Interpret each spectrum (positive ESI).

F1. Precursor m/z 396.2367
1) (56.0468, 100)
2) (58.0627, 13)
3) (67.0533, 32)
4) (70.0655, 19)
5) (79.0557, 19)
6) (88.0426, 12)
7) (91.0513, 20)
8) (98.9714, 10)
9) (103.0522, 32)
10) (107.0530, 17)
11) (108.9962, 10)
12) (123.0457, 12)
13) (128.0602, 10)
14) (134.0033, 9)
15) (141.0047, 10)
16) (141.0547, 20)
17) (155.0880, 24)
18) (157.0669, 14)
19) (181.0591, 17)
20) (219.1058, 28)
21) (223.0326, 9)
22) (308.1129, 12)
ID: Best ion formula, uncertain: C21H34NO6+. This scan alone may not settle the call. Retention 1.7 min.

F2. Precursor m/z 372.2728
1) (53.0375, 4)
2) (55.0163, 7) (C3H3O+)
3) (55.0539, 60) (C4H7+)
4) (57.0329, 13) (C3H5O+)
5) (57.0696, 5) (C4H9+)
6) (60.0442, 100) (C2H6NO+)
7) (65.0379, 6) (C5H5+)
8) (67.0530, 24) (C5H7+)
9) (69.0683, 7) (C5H9+)
10) (70.0277, 4)
11) (77.0369, 6) (C6H5+)
12) (79.0537, 25) (C6H7+)
13) (81.0690, 14) (C6H9+)
14) (85.0641, 3)
15) (91.0534, 19) (C7H7+)
16) (93.0578, 3)
17) (93.0687, 7) (C7H9+)
18) (94.0733, 4)
19) (111.0479, 3)
20) (131.0791, 4)
21) (132.0893, 3)
22) (219.0897, 3)
ID: Best ion formula, uncertain: C20H38NO5+. Retention 1.7 min.

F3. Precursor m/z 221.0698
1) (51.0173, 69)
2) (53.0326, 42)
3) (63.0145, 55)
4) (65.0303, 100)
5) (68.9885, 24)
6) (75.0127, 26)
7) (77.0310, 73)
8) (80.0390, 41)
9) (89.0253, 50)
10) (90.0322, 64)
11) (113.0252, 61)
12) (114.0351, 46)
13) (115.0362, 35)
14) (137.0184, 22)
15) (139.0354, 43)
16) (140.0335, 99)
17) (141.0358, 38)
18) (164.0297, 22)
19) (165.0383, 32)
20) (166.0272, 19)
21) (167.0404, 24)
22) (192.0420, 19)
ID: Ion formula C14H9N2O+; adduct and structure open. This scan alone may not settle the call. Much of the strong signal is not assigned to this ion. Retention 1.5 min.

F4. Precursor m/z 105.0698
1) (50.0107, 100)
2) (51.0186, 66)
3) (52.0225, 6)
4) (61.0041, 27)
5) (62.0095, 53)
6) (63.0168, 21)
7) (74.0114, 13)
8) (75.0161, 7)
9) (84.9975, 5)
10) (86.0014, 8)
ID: Ion formula C8H9+; adduct and structure open. Much of the strong signal is not assigned to this ion. Retention 1.9 min.

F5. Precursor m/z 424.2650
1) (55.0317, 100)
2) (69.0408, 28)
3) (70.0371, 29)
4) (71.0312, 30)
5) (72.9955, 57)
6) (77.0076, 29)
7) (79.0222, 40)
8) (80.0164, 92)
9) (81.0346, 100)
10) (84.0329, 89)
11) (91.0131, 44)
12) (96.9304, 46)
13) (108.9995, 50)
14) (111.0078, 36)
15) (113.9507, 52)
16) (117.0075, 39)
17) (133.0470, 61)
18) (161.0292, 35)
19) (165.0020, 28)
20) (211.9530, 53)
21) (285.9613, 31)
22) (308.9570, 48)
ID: Small ions: 111.0078 C5H3O3+, 81.0346 C5H5O+. Retention 1.7 min.

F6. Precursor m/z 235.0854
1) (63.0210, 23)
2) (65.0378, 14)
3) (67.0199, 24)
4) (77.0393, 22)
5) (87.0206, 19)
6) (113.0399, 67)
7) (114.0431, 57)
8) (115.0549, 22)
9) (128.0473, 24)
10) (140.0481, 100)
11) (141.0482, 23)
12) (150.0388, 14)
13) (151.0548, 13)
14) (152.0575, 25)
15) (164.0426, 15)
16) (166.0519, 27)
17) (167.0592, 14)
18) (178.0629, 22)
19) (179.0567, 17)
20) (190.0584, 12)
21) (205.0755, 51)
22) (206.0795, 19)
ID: Ion formula C15H11N2O+; adduct and structure open. This scan alone may not settle the call. Retention 1.6 min.

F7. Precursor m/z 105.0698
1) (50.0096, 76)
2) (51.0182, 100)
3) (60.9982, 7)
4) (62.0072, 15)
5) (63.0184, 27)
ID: Ion formula C8H9+; adduct and structure open. Much of the strong signal is not assigned to this ion. Retention 1.9 min.

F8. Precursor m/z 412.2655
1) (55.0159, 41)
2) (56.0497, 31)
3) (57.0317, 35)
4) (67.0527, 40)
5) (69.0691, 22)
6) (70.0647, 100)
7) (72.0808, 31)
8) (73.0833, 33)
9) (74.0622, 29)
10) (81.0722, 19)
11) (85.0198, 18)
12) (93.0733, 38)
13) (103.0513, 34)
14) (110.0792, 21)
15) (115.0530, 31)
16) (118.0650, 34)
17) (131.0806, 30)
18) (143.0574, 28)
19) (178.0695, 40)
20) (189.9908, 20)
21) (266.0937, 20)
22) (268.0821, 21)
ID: Small ions: 118.0650 C8H8N+, 72.0808 C4H10N+, 70.0647 C4H8N+, 69.0691 C5H9+, 57.0317 C3H5O+, 56.0497 C3H6N+. Retention 1.7 min.

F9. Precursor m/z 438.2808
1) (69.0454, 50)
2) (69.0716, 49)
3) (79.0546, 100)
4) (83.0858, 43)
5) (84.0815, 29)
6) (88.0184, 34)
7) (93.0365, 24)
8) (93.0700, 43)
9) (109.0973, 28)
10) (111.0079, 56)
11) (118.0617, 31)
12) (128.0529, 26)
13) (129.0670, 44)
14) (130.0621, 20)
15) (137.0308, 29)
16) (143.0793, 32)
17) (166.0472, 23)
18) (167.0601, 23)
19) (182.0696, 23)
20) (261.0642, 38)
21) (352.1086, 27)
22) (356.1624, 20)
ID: Small ions: 111.0079 C5H3O3+, 93.0700 C7H9+, 84.0815 C5H10N+, 83.0858 C6H11+, 79.0546 C6H7+, 69.0454 C3H5N2+. Retention 1.8 min.

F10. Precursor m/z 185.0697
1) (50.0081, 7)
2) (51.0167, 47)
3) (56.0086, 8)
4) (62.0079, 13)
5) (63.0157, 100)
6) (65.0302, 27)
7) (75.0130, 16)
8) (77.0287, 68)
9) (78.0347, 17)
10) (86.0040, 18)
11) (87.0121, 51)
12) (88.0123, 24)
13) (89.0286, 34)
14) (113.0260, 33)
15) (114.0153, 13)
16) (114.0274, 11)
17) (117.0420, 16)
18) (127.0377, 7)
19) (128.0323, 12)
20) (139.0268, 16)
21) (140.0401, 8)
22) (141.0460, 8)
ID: Ion formula C11H9N2O+; adduct and structure open. This scan alone may not settle the call. Much of the strong signal is not assigned to this ion. Retention 1.5 min.

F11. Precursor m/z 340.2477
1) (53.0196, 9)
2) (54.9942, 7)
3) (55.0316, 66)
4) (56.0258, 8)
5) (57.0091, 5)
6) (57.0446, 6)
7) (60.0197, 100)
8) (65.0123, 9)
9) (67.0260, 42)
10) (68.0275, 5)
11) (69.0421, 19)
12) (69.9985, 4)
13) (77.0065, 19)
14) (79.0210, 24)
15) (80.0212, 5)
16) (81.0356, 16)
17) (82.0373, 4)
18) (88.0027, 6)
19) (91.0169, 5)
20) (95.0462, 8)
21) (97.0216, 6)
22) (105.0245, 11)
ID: Ion formula C19H34NO4+; adduct and structure open. This scan alone may not settle the call. Retention 1.8 min.

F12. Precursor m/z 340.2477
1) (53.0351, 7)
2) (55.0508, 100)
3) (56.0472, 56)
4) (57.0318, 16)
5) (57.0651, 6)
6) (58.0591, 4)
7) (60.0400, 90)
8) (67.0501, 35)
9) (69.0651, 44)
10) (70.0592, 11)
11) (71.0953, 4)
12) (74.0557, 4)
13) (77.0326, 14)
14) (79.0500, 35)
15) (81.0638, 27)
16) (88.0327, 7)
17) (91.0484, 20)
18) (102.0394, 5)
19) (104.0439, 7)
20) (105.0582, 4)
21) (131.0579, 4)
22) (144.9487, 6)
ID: Ion formula C19H34NO4+; adduct and structure open. This scan alone may not settle the call. Much of the strong signal is not assigned to this ion. Retention 1.9 min.

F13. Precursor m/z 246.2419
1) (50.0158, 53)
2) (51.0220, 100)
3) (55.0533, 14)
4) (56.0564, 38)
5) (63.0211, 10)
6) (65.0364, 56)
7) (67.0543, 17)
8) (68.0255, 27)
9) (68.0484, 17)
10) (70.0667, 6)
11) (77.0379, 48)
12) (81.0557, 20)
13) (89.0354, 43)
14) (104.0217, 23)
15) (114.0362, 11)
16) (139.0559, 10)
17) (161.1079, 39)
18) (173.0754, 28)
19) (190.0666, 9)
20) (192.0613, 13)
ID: Ion formula C14H32NO2+; adduct and structure open. This scan alone may not settle the call. Much of the strong signal is not assigned to this ion. Retention 1.6 min.

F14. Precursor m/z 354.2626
1) (55.0166, 5) (C3H3O+)
2) (55.0544, 78) (C4H7+)
3) (56.0562, 12)
4) (58.0638, 12) (C3H8N+)
5) (60.0443, 100) (C2H6NO+)
6) (61.0402, 6)
7) (65.0367, 5)
8) (67.0541, 74) (C5H7+)
9) (70.0283, 5) (C3H4NO+)
10) (71.0240, 6)
11) (77.0393, 29) (C6H5+)
12) (79.0515, 5)
13) (80.0587, 7)
14) (81.0684, 15) (C6H9+)
15) (81.0775, 7)
16) (91.0516, 13)
17) (93.0676, 19)
18) (107.0848, 10) (C8H11+)
19) (127.0559, 5)
20) (130.0622, 9)
21) (183.0646, 5) (C9H11O4+)
22) (221.1082, 5)
ID: Likely formula C20H35NO4 ([M+H]+, ion C20H36NO4+). Retention 1.7 min.

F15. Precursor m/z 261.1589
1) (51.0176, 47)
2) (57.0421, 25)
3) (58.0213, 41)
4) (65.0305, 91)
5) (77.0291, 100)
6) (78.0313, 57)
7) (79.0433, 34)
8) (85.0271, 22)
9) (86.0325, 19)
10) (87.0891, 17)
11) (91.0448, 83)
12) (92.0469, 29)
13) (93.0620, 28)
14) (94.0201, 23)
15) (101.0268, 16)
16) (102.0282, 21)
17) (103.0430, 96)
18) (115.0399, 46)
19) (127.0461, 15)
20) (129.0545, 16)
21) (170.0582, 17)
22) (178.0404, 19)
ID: Best ion formula, uncertain: C15H21N2O2+. This scan alone may not settle the call. Much of the strong signal is not assigned to this ion. Retention 1.5 min.

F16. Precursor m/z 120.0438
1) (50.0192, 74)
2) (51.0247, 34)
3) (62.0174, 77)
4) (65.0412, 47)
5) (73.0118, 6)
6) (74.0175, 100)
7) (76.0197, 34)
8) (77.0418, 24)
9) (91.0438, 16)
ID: Best ion formula, uncertain: C7H6NO+. Much of the strong signal is not assigned to this ion. Retention 1.6 min.

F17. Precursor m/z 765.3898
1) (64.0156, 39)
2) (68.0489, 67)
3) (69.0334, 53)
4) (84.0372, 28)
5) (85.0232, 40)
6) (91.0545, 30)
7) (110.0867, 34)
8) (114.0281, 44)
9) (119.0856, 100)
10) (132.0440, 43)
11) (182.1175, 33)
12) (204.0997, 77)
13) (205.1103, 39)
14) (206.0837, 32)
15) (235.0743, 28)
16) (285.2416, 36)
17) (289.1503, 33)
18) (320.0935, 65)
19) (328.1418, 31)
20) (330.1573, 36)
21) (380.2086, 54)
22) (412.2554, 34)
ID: Small ions: 119.0856 C9H11+, 91.0545 C7H7+. Retention 1.8 min.

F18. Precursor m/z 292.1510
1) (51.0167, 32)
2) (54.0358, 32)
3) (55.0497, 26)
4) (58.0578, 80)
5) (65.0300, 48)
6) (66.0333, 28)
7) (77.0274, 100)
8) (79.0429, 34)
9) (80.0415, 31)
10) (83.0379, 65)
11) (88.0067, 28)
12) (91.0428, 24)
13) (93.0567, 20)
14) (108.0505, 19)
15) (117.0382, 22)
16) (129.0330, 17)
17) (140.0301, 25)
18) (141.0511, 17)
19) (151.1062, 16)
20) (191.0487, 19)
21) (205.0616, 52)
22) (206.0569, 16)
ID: Best ion formula, uncertain: C16H22NO4+. This scan alone may not settle the call. Much of the strong signal is not assigned to this ion. Retention 1.5 min.

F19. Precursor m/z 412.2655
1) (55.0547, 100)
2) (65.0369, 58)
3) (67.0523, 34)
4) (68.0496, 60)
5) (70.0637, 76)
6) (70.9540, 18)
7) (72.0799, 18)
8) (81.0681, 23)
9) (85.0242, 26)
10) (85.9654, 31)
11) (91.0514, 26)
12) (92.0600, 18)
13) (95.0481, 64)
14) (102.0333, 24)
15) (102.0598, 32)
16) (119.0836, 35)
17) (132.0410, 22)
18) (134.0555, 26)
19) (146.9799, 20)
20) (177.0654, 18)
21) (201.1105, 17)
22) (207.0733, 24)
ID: Small ions: 72.0799 C4H10N+, 70.0637 C4H8N+, 68.0496 C4H6N+, 55.0547 C4H7+. Ranked ion formulas (unconfirmed): C20H39NNaO6+ (score 0.10, explains 90%). Retention 1.7 min.

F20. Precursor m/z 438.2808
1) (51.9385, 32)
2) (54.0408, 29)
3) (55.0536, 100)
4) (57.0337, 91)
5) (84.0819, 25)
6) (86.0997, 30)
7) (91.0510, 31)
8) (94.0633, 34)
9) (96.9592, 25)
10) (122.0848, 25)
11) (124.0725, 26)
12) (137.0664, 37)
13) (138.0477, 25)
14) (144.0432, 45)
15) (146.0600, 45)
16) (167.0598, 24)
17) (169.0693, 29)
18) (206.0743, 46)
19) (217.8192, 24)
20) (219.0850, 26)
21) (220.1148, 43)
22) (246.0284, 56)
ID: Small ions: 84.0819 C5H10N+, 57.0337 C3H5O+, 55.0536 C4H7+. Retention 1.8 min.

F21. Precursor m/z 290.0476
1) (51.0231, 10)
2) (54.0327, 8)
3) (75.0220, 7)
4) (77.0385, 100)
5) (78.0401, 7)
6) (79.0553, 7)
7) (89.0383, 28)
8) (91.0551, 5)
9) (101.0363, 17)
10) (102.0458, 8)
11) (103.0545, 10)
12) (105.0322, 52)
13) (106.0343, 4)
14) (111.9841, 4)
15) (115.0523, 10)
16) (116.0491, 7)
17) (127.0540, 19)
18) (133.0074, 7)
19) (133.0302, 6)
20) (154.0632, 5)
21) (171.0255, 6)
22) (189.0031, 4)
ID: Ranked ion formulas (unconfirmed): C14H12NO4S+ (score 0.54, explains 87%). If right, neutral C14H11NO4S, [M+H]+. If C14H12NO4S+: fragment formulas: 171.0255 C11H7S+, 154.0632 C11H8N+, 127.0540 C10H7+, 116.0491 C8H6N+, 115.0523 C9H7+, 111.9841 C4H2NOS+, 105.0322 C7H5O+, 103.0545 C8H7+, 91.0551 C7H7+, 89.0383 C7H5+, 79.0553 C6H7+, 77.0385 C6H5+, 54.0327 C3H4N+, 51.0231 C4H3+. Retention 1.7 min.

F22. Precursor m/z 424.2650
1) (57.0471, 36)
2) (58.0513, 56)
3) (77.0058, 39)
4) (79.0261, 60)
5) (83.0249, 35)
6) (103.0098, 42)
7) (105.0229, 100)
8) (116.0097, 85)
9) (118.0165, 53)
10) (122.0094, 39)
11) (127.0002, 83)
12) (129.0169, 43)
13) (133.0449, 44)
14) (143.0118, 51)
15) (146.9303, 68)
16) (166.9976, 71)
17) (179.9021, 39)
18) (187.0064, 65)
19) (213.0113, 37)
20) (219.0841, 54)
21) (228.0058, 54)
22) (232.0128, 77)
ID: Small ions: 83.0249 C3H3N2O+. Retention 1.7 min.

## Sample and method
Species: Antarctic bacteria
Mass spectrometer: Agilent QTOF
Study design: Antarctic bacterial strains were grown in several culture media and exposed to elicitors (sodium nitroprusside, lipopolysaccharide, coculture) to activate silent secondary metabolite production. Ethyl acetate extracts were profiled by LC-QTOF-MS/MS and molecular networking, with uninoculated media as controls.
Medium: M2
Project: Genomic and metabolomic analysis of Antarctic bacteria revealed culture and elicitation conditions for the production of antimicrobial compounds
